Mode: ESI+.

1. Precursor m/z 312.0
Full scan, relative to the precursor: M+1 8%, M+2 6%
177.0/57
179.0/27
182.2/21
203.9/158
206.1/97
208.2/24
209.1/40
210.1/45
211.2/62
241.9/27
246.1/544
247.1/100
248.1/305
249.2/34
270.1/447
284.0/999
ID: Reads as inorganic or metal-containing ion. This scan alone may not settle the call. Confidence 0.78. Observed at 51 s. CE 35.

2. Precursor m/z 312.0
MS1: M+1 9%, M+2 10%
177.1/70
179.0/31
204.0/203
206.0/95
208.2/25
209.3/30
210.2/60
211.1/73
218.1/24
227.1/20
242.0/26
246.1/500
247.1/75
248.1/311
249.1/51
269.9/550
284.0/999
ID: Reads as inorganic or metal-containing ion. This scan alone may not settle the call. Confidence 0.78. Observed at 49 s. CE 35.

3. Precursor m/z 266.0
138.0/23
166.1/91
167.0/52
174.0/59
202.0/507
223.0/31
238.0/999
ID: Reads as inorganic or metal-containing ion. This scan alone may not settle the call. Confidence 0.78. Observed at 47 s. CE 35.

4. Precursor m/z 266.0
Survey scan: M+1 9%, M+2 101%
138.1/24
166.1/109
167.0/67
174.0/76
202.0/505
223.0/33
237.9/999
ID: Reads as inorganic or metal-containing ion. This scan alone may not settle the call. Confidence 0.78. Observed at 48 s. CE 35.

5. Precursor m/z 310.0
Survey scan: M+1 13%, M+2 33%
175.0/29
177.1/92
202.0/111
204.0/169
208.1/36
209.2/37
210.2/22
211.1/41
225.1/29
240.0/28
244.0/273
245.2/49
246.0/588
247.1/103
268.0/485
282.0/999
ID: Reads as inorganic or metal-containing ion. This scan alone may not settle the call. Confidence 0.78. Observed at 49 s. CE 35.

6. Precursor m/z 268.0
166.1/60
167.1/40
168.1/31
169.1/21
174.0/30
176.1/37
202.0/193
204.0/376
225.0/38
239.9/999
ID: Reads as inorganic or metal-containing ion. This scan alone may not settle the call. Confidence 0.78. Observed at 50 s. CE 35.

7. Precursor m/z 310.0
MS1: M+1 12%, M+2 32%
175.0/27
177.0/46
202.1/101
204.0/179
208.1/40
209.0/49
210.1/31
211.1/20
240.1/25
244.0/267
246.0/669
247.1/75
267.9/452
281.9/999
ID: Reads as inorganic or metal-containing ion. This scan alone may not settle the call. Confidence 0.78. Observed at 52 s. CE 35.

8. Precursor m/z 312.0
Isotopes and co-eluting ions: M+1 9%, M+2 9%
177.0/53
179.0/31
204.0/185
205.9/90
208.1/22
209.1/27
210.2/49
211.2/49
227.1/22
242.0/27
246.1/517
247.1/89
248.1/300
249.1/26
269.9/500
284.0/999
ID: Reads as inorganic or metal-containing ion. This scan alone may not settle the call. Confidence 0.78. Observed at 54 s. CE 35.

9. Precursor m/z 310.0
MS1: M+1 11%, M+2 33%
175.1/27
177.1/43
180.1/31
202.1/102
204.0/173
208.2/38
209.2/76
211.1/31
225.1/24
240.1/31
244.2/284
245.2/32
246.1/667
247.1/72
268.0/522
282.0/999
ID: Reads as inorganic or metal-containing ion. This scan alone may not settle the call. Confidence 0.78. Observed at 53 s. CE 35.

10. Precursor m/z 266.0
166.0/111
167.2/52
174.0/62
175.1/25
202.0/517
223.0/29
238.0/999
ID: Reads as inorganic or metal-containing ion. This scan alone may not settle the call. Confidence 0.78. Observed at 54 s. CE 35.

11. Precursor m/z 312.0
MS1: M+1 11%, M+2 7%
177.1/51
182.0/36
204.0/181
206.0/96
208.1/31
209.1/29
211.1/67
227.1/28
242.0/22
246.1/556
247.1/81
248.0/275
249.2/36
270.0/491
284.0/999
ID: Reads as inorganic or metal-containing ion. This scan alone may not settle the call. Confidence 0.78. Observed at 48 s. CE 35.

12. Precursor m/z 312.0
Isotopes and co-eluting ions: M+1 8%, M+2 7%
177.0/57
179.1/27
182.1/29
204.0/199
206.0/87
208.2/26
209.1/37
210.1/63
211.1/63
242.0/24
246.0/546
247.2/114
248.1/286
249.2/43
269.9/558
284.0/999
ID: Reads as inorganic or metal-containing ion. This scan alone may not settle the call. Confidence 0.78. Observed at 52 s. CE 35.

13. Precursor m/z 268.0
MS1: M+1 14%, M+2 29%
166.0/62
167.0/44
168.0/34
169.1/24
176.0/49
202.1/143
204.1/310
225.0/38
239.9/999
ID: Reads as inorganic or metal-containing ion. This scan alone may not settle the call. Confidence 0.78. Observed at 48 s. CE 35.

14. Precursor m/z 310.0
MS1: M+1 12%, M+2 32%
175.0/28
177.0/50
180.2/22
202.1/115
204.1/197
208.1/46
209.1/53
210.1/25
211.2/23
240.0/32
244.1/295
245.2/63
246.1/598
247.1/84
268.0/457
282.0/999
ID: Reads as inorganic or metal-containing ion. This scan alone may not settle the call. Confidence 0.78. Observed at 50 s. CE 35.

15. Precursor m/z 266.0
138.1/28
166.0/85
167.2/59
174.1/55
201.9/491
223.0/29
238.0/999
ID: Reads as inorganic or metal-containing ion. This scan alone may not settle the call. Confidence 0.78. Observed at 51 s. CE 35.

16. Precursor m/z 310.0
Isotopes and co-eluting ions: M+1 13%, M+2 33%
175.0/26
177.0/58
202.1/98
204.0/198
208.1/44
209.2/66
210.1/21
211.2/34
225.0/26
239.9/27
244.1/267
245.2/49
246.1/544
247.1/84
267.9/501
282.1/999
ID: Reads as inorganic or metal-containing ion. This scan alone may not settle the call. Confidence 0.78. Observed at 47 s. CE 35.

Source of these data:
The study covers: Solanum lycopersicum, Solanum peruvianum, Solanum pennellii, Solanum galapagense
Acquired on: LTQ-FT (Thermo Fisher Scientific)
Sample: cultivar: LA3858; organism: Solanum peruvianum; tissue: fruit
Project: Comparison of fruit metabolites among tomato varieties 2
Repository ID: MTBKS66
